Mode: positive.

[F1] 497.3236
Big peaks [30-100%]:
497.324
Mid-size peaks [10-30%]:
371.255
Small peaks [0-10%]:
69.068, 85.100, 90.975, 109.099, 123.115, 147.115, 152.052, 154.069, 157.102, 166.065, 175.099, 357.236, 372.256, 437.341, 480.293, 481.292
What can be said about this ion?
C29H46NaO5+; most likely C29H46O5 as [M+Na]+. No structure assigned. A better scan would help confirm this. Estimated probability 0.70. Eluted at 439 s.
Fragment ions: 85.100 C6H13+ | 123.115 C9H15+ | 147.115 C11H15+ | 481.292 C28H42NaO5+ (CH4 lost) | 497.324 C29H46NaO5+ (precursor)

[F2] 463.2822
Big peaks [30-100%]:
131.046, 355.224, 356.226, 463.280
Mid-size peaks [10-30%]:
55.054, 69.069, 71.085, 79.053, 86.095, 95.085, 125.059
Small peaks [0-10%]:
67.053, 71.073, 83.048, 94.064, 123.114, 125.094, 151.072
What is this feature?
Low-mass fragments fit 95.085 C7H11+, 94.064 C6H8N+, 86.095 C5H12N+, 79.053 C6H7+, 71.085 C5H11+, 69.069 C5H9+, 67.053 C5H7+, 55.054 C4H7+. Eluted at 443 s.

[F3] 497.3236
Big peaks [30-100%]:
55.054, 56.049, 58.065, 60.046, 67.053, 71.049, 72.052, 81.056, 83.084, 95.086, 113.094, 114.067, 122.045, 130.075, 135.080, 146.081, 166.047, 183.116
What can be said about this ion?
Ion formula probably C29H46NaO5+. A better scan would help confirm this. Eluted at 429 s.

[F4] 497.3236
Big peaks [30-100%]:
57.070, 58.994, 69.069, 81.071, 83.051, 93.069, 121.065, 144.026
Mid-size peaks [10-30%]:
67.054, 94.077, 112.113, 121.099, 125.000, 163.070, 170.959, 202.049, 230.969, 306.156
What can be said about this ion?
Ion formula probably C29H46NaO5+. A better scan would help confirm this. Eluted at 431 s.

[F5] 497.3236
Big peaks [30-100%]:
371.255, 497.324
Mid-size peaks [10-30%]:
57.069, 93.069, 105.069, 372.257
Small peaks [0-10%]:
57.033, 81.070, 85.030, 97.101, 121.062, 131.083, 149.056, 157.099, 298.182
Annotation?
Ion formula probably C29H46NaO5+. Estimated probability 0.59. Eluted at 436 s.
Fragment ions: 57.033 C3H5O+ | 57.069 C4H9+ | 81.070 C6H9+ | 93.069 C7H9+ | 97.101 C7H13+ | 105.069 C8H9+ | 121.062 C6H10NaO+ | 149.056 C7H10NaO2+ | 497.324 C29H46NaO5+ (precursor)

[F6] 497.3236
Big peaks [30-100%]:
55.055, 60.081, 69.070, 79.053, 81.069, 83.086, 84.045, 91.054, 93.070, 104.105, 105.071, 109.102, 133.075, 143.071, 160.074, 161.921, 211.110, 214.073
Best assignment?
Low-mass fragments fit 133.075 C8H9N2+, 93.070 C7H9+, 91.054 C7H7+, 83.086 C6H11+, 81.069 C6H9+, 79.053 C6H7+, 69.070 C5H9+, 60.081 C3H10N+. Eluted at 438 s.

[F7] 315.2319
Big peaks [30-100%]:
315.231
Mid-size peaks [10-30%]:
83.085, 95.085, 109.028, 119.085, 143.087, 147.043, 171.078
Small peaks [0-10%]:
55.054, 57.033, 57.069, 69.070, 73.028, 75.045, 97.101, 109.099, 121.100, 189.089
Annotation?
C21H31O2+; most likely C21H30O2 as [M+H]+. No structure assigned. A better scan would help confirm this. Estimated probability 0.79. Eluted at 433 s.
Fragment ions: 55.054 C4H7+ | 57.033 C3H5O+ | 57.069 C4H9+ | 69.070 C5H9+ | 73.028 C3H5O2+ | 75.045 C3H7O2+ | 83.085 C6H11+ | 95.085 C7H11+ | 97.101 C7H13+ | 109.028 C6H5O2+ | 119.085 C9H11+ (C12H20O2 lost) | 121.100 C9H13+ (C12H18O2 lost) | 147.043 C9H7O2+ (C12H24 lost) | 189.089 C12H13O2+ (C9H18 lost) | 315.231 C21H31O2+ (precursor)

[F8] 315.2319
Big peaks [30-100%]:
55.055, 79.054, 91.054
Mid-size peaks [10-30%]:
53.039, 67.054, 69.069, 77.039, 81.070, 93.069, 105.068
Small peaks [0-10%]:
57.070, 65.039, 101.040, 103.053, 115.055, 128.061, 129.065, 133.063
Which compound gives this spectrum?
C21H31O2+; most likely C21H30O2 as [M+H]+. No structure assigned. Estimated probability 0.83. Eluted at 433 s.
Fragment ions: 53.039 C4H5+ | 55.055 C4H7+ | 57.070 C4H9+ | 65.039 C5H5+ | 67.054 C5H7+ | 69.069 C5H9+ | 77.039 C6H5+ | 79.054 C6H7+ | 81.070 C6H9+ | 91.054 C7H7+ | 93.069 C7H9+ | 103.053 C8H7+ | 105.068 C8H9+

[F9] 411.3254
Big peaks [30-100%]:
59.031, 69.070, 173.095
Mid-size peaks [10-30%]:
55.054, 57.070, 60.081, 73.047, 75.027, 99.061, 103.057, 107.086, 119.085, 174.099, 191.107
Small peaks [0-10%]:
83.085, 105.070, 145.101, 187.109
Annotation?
Ion formula probably C28H43O2+. Much of the strong signal is not assigned to this ion. Eluted at 434 s.

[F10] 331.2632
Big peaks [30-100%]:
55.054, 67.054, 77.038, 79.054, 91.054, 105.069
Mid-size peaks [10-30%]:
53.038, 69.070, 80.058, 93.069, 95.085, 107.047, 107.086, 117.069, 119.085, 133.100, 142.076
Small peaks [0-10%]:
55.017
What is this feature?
C22H35O2+; most likely C22H34O2 as [M+H]+. No structure assigned. Estimated probability 0.86. Eluted at 430 s.
Fragment ions: 53.038 C4H5+ | 55.017 C3H3O+ | 55.054 C4H7+ | 67.054 C5H7+ | 69.070 C5H9+ | 77.038 C6H5+ | 79.054 C6H7+ | 91.054 C7H7+ | 93.069 C7H9+ | 95.085 C7H11+ | 105.069 C8H9+ | 107.086 C8H11+ | 117.069 C9H9+ | 119.085 C9H11+ | 133.100 C10H13+ (C12H22O2 lost)

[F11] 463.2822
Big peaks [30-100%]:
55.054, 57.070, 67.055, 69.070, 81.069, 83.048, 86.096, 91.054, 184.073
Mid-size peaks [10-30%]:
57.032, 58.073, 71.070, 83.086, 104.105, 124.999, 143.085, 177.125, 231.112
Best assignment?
Low-mass fragments fit 143.085 C11H11+, 91.054 C7H7+, 86.096 C5H12N+, 83.086 C6H11+, 81.069 C6H9+, 69.070 C5H9+, 67.055 C5H7+, 57.070 C4H9+, 57.032 C3H5O+, 55.054 C4H7+. Eluted at 444 s.

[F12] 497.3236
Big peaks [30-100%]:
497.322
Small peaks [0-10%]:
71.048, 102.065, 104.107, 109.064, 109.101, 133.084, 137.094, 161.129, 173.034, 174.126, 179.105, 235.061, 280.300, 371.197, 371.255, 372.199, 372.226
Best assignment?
Ion formula probably C29H46NaO5+. A better scan would help confirm this. Eluted at 429 s.

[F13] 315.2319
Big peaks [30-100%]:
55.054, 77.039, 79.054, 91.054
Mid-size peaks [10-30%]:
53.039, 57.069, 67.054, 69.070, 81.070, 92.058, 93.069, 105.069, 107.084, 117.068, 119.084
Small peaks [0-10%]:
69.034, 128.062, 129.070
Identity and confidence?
C21H31O2+; most likely C21H30O2 as [M+H]+. No structure assigned. Estimated probability 0.83. Eluted at 441 s.
Fragment ions: 53.039 C4H5+ | 55.054 C4H7+ | 57.069 C4H9+ | 67.054 C5H7+ | 69.034 C4H5O+ | 69.070 C5H9+ | 77.039 C6H5+ | 79.054 C6H7+ | 81.070 C6H9+ | 91.054 C7H7+ | 93.069 C7H9+ | 105.069 C8H9+ | 119.084 C9H11+ (C12H20O2 lost) | 129.070 C10H9+ (C11H22O2 lost)

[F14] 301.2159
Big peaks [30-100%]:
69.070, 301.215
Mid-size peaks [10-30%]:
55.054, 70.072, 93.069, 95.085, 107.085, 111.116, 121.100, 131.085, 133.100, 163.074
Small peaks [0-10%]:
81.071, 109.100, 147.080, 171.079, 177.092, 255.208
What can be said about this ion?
C20H29O2+; most likely C20H28O2 as [M+H]+. No structure assigned. Estimated probability 0.85. Eluted at 430 s.
Fragment ions: 55.054 C4H7+ | 69.070 C5H9+ | 93.069 C7H9+ | 95.085 C7H11+ | 107.085 C8H11+ (C12H18O2 lost) | 109.100 C8H13+ (C12H16O2 lost) | 111.116 C8H15+ (C12H14O2 lost) | 121.100 C9H13+ (C11H16O2 lost) | 131.085 C10H11+ (C10H18O2 lost) | 133.100 C10H13+ (C10H16O2 lost) | 147.080 C10H11O+ (C10H18O lost) | 163.074 C10H11O2+ (C10H18 lost) | 171.079 C12H11O+ (C8H18O lost) | 301.215 C20H29O2+ (precursor)
Ranked candidates for C20H28O2 [M+H]+: CC(C=CC1CC1C=CC1=C(C)CCCC1(C)C)=CC(=O)O 9% | COC(=O)c1cc2c(cc1C)C1(C)CCCC(C)(C)C1CC2 8% | CCc1c(C(=O)O)ccc2c1CCC1C(C)(C)CCCC21C 6% | Sugiol, CC(C)c1cc2c(cc1O)C1(C)CCCC(C)(C)C1CC2=O 5% | something else 72%

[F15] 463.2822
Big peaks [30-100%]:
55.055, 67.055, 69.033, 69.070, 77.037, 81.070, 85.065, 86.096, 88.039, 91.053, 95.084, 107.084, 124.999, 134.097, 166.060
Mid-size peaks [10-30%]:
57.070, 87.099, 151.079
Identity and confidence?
Low-mass fragments fit 91.053 C7H7+, 88.039 C3H6NO2+, 86.096 C5H12N+, 85.065 C5H9O+, 81.070 C6H9+, 69.070 C5H9+, 69.033 C4H5O+, 67.055 C5H7+, 57.070 C4H9+, 55.055 C4H7+. Eluted at 443 s.

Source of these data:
Source: Tunicata
Mass spectrometer: 6545 Q-TOF LC/MS
Preparation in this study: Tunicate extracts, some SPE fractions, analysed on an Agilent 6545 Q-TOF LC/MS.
Run details: method: Agilent 6545 Q-TOF LC/MS; material: tunicate
Title: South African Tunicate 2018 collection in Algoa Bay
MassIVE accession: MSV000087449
